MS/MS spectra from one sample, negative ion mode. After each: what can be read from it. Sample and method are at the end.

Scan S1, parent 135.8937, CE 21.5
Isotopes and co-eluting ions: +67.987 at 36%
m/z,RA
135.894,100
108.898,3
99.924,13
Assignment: Reads as inorganic or metal-containing ion. A better scan would help confirm this. Confidence 0.78. It comes off at 3.9 min.

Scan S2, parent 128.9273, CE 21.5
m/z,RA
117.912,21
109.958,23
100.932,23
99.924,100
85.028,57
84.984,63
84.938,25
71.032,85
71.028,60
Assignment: Reads as inorganic or metal-containing ion. A better scan would help confirm this. Confidence 0.78. The spectrum may be mixed. It comes off at 3.9 min.

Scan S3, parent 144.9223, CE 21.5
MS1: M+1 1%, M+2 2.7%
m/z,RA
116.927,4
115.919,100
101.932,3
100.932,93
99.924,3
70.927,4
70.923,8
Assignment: Reads as inorganic or metal-containing ion. Confidence 0.80. It comes off at 3.9 min.

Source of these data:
Source: Solanum lycopersicum
Instrument: Thermo Q Exactive Plus Orbitrap
Preparation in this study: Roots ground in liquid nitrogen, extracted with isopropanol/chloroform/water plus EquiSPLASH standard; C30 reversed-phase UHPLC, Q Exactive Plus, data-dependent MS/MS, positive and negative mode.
Sample: treatment: control (no waterlogging); method: C30 reversed phase, negative mode; strain: Moneymaker; extract: isopropanol/chloroform/methanol lipid extraction; material: roots
Study: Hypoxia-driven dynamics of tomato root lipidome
